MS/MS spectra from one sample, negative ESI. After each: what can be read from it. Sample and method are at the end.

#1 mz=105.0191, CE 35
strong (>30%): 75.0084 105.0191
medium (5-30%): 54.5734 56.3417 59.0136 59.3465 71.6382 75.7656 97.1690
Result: The ion is C3H5O4-. Class: Organooxygen compounds. It comes off at 0.2 min.
Annotated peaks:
  105.0191 = C3H5O4- (precursor)
  75.0084 = C2H3O3-
  59.0136 = C2H3O2-

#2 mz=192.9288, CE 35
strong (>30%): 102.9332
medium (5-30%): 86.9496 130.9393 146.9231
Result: Reads as inorganic or metal-containing ion. It comes off at 0.2 min.

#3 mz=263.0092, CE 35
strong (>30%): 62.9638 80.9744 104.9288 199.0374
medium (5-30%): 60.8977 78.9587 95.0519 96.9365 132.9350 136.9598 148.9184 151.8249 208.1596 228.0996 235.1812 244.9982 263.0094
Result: Tentative formulas, best first: C5H13O8P2- (48% of fragment height). The first would be C5H14O8P2 as [M-H]-. Assuming C5H13O8P2-: fragments: 244.9982 C5H11O7P2-, 80.9744 H2O3P-, 78.9587 O3P-. Neutral losses: H2O to 244.9982. It comes off at 0.2 min.

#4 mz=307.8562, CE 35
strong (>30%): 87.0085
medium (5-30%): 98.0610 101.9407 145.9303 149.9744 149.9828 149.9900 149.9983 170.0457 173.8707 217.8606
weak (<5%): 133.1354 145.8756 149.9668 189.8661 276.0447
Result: Reads as inorganic or metal-containing ion. The spectrum may be mixed. It comes off at 0.3 min.

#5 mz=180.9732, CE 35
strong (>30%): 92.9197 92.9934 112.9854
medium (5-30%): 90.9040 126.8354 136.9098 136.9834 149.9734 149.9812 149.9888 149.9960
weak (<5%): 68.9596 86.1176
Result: Best ion formula, uncertain: C3HF3NaO4-. Another ion of the same compound would help confirm this. Much of the strong signal is not assigned to this ion. The spectrum may be mixed. It comes off at 0.1 min.

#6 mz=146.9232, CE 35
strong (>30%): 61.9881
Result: Reads as inorganic or metal-containing ion. This scan alone may not settle the call. The spectrum may be mixed. It comes off at 0.3 min.

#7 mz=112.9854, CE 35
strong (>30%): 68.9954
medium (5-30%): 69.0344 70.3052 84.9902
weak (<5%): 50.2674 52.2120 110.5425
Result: [M-H]- of C2HF3O2, probably Trifluoroacetic acid, O=C(O)C(F)(F)F. Class: Carboxylic acids and derivatives. It comes off at 0.2 min.
Chance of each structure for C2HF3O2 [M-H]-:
  81% Trifluoroacetic acid, O=C(O)C(F)(F)F
  19% something else
Annotated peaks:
  84.9902 = CF3O-
  68.9954 = CF3-

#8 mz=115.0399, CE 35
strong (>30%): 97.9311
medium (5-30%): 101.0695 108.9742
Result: Best ion formula, uncertain: C5H7O3-. Much of the strong signal is not assigned to this ion. The spectrum may be mixed. It comes off at 0.2 min.

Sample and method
Source: Homo sapiens
Instrument: Thermo Fusion Tribrid Orbitrap
Sample metadata: treatment: before FMT-AID; clinical group: ulcerative colitis; material: colon biopsy; factor: Pre-FMT; sample source: Biopsy
Title: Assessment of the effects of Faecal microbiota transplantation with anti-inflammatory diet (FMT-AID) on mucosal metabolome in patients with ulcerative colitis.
